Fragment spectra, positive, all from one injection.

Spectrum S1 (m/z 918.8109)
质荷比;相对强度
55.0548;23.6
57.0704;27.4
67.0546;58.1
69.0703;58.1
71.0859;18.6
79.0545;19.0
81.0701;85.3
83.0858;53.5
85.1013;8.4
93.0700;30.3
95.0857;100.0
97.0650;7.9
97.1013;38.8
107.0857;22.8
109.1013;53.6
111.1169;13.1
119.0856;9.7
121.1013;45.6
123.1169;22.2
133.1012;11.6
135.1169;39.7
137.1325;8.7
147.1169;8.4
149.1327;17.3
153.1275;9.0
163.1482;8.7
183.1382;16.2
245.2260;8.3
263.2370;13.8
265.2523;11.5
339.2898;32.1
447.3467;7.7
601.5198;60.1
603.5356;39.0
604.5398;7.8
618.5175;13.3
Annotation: Tentative composition C57H108NO7+. RT = 457 s.
Assigned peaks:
- m/z 55.0548 C4H7+
- m/z 57.0704 C4H9+
- m/z 67.0546 C5H7+
- m/z 69.0703 C5H9+
- m/z 71.0859 C5H11+
- m/z 79.0545 C6H7+
- m/z 81.0701 C6H9+
- m/z 83.0858 C6H11+
- m/z 85.1013 C6H13+
- m/z 93.0700 C7H9+
- m/z 95.0857 C7H11+
- m/z 97.0650 C6H9O+
- m/z 97.1013 C7H13+
- m/z 107.0857 C8H11+
- m/z 109.1013 C8H13+
- m/z 111.1169 C8H15+
- m/z 119.0856 C9H11+
- m/z 121.1013 C9H13+
- m/z 123.1169 C9H15+
- m/z 133.1012 C10H13+
- m/z 135.1169 C10H15+
- m/z 137.1325 C10H17+
- m/z 147.1169 C11H15+
- m/z 149.1327 C11H17+
- m/z 153.1275 C10H17O+
- m/z 163.1482 C12H19+
- m/z 183.1382 C11H19O2+
- m/z 245.2260 C18H29+
- m/z 263.2370 C18H31O+
- m/z 265.2523 C18H33O+
- m/z 339.2898 C21H39O3+
- m/z 447.3467 C28H47O4+
- m/z 601.5198 C39H69O4+
- m/z 603.5356 C39H71O4+

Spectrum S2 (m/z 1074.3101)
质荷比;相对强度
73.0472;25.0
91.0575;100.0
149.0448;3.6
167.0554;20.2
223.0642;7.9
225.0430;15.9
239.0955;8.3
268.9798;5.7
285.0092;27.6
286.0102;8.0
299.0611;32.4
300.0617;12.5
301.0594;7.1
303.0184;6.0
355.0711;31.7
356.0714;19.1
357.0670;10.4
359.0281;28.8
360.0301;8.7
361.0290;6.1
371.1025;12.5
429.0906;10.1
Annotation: Likely siloxane background ion. Confidence 0.95. RT = 458 s

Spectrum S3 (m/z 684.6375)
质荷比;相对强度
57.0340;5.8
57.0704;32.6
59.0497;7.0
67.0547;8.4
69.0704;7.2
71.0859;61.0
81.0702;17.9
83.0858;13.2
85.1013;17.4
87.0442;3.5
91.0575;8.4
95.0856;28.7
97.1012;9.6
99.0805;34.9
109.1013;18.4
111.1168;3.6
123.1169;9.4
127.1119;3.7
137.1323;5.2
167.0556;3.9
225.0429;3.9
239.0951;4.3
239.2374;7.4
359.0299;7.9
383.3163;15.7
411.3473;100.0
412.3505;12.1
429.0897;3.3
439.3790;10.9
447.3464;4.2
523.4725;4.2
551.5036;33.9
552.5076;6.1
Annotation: Low-mass fragments fit 137.1323 C10H17+, 123.1169 C9H15+, 109.1013 C8H13+, 97.1012 C7H13+, 95.0856 C7H11+, 85.1013 C6H13+, 83.0858 C6H11+, 81.0702 C6H9+, 71.0859 C5H11+, 69.0704 C5H9+, 67.0547 C5H7+, 59.0497 C3H7O+, 57.0704 C4H9+, 57.0340 C3H5O+. Formula: undetermined. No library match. RT = 456 s

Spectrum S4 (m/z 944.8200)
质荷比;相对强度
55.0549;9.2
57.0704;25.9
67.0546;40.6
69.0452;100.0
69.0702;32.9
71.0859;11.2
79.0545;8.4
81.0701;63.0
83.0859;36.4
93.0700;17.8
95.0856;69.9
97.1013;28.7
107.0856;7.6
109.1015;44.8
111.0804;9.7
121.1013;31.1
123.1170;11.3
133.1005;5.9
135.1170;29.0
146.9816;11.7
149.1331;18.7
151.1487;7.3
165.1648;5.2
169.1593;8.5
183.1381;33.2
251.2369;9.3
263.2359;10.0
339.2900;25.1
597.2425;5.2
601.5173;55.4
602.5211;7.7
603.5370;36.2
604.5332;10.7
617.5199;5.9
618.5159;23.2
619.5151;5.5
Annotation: Low-mass fragments fit 165.1648 C12H21+, 151.1487 C11H19+, 149.1331 C11H17+, 135.1170 C10H15+, 123.1170 C9H15+, 121.1013 C9H13+, 109.1015 C8H13+, 107.0856 C8H11+, 97.1013 C7H13+, 95.0856 C7H11+, 93.0700 C7H9+, 83.0859 C6H11+, 81.0701 C6H9+, 79.0545 C6H7+, 71.0859 C5H11+, 69.0702 C5H9+, 69.0452 C3H5N2+, 67.0546 C5H7+, 57.0704 C4H9+, 55.0549 C4H7+. Formula: undetermined. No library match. RT = 457 s

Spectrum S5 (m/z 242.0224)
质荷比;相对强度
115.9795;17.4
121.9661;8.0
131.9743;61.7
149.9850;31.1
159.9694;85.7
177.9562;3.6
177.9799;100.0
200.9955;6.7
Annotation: Likely inorganic or metal-containing ion. Confidence 0.80. RT = 485 s

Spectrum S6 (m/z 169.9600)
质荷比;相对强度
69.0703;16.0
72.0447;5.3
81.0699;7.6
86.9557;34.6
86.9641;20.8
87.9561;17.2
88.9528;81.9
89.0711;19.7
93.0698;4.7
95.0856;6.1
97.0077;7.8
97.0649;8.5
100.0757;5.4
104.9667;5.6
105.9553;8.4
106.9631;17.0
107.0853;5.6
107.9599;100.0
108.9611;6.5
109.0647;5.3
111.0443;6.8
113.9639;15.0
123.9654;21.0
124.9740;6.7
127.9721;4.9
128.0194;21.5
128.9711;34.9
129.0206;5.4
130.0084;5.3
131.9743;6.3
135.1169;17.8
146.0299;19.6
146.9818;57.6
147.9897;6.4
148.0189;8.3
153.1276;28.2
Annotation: Likely inorganic or metal-containing ion. This scan alone may not settle the call. Confidence 0.72. RT = 488 s

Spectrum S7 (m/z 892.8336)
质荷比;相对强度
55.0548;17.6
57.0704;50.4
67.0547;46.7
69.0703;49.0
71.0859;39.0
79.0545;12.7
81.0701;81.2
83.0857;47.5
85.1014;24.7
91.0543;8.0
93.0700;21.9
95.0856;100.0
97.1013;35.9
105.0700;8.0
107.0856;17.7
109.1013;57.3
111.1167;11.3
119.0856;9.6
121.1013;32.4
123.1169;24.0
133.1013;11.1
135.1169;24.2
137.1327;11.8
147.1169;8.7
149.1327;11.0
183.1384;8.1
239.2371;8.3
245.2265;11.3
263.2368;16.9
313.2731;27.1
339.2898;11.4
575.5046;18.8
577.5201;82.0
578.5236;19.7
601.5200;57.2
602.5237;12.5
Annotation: Low-mass fragments fit 149.1327 C11H17+, 147.1169 C11H15+, 137.1327 C10H17+, 135.1169 C10H15+, 133.1013 C10H13+, 123.1169 C9H15+, 121.1013 C9H13+, 119.0856 C9H11+, 111.1167 C8H15+, 109.1013 C8H13+, 107.0856 C8H11+, 105.0700 C8H9+, 97.1013 C7H13+, 95.0856 C7H11+, 93.0700 C7H9+, 91.0543 C7H7+, 85.1014 C6H13+, 83.0857 C6H11+, 81.0701 C6H9+, 79.0545 C6H7+, 71.0859 C5H11+, 69.0703 C5H9+, 67.0547 C5H7+, 57.0704 C4H9+, 55.0548 C4H7+. Formula: undetermined. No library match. RT = 456 s

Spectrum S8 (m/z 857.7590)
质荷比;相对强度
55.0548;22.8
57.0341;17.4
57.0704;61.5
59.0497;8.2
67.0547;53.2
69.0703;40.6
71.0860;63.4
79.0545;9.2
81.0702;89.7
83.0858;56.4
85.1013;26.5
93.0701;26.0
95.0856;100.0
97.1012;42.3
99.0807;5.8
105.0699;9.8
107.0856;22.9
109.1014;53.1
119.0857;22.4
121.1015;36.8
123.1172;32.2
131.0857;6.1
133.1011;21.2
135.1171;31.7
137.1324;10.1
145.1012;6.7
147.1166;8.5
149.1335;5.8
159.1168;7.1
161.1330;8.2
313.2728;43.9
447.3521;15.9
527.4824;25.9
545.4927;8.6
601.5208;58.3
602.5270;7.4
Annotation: Ion C55H101O6+, likely [M+H]+ of C55H100O6; structure open. Confidence 0.82. RT = 457 s.
Assigned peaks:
- m/z 55.0548 C4H7+
- m/z 57.0341 C3H5O+
- m/z 57.0704 C4H9+
- m/z 59.0497 C3H7O+
- m/z 67.0547 C5H7+
- m/z 69.0703 C5H9+
- m/z 71.0860 C5H11+
- m/z 79.0545 C6H7+
- m/z 81.0702 C6H9+
- m/z 83.0858 C6H11+
- m/z 85.1013 C6H13+
- m/z 93.0701 C7H9+
- m/z 95.0856 C7H11+
- m/z 97.1012 C7H13+
- m/z 99.0807 C6H11O+
- m/z 105.0699 C8H9+
- m/z 107.0856 C8H11+
- m/z 109.1014 C8H13+
- m/z 119.0857 C9H11+
- m/z 121.1015 C9H13+
- m/z 123.1172 C9H15+
- m/z 131.0857 C10H11+
- m/z 133.1011 C10H13+
- m/z 135.1171 C10H15+
- m/z 137.1324 C10H17+
- m/z 145.1012 C11H13+
- m/z 147.1166 C11H15+
- m/z 149.1335 C11H17+
- m/z 159.1168 C12H15+
- m/z 161.1330 C12H17+
- m/z 313.2728 C19H37O3+
- m/z 527.4824 C36H63O2+
- m/z 545.4927 C36H65O3+
- m/z 601.5208 C39H69O4+

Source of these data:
Mass spectrometer: Q Exactive
Run type: blank
Method: C18 positive ESI, Q Exactive
Data set: Amerindians UrbanizationGradient
MassIVE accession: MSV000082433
